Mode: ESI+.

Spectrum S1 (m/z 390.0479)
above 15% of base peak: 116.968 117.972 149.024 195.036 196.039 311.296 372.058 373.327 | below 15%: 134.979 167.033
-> Unassigned. tR 4.0 min.

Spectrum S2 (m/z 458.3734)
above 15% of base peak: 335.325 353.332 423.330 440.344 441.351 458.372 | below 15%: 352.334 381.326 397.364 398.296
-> Best ion formula, uncertain: C28H48N3O2+. (p = 0.52). tR 3.9 min.
Annotated peaks: 352.334: C21H42N3O+ | 381.326: C26H41N2+ loss of C2H7NO2 | 398.296: C25H38N2O2+• | 441.351: C28H45N2O2+ loss of NH3 | 458.372: C28H48N3O2+ (precursor)

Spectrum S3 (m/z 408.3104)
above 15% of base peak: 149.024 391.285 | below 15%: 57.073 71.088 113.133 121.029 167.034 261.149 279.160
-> C24H42NO4+; most likely C24H38O4 as [M+NH4]+. No structure assigned. Likely class: Benzene and substituted derivatives. (p = 0.87). tR 4.0 min.
Annotated peaks: 149.024: C8H5O3+ | 167.034: C8H7O4+ | 279.160: C16H23O4+ | 391.285: C24H39O4+ loss of NH3
Candidates for C24H38O4 [M+NH4]+, with the chance of each: Bis(2-ethylhexyl) terephthalate, CCCCC(CC)COC(=O)c1ccc(C(=O)OCC(CC)CCCC)cc1: 0.30 | bis(2-ethylhexyl) benzene-1,3-dicarboxylate, CCCCC(CC)COC(=O)c1cccc(C(=O)OCC(CC)CCCC)c1: 0.09 | dioctyl benzene-1,4-dicarboxylate, CCCCCCCCOC(=O)c1ccc(C(=O)OCCCCCCCC)cc1: 0.06 | bis(6-methylheptyl) benzene-1,3-dicarboxylate, CC(C)CCCCCOC(=O)c1cccc(C(=O)OCCCCCC(C)C)c1: 0.04 | dioctyl benzene-1,3-dicarboxylate, CCCCCCCCOC(=O)c1cccc(C(=O)OCCCCCCCC)c1: 0.04 | not listed: 0.47

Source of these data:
Source: Homo sapiens
Material: white subcutaneous adipose tissue
Method: QTOF positive mode
Project: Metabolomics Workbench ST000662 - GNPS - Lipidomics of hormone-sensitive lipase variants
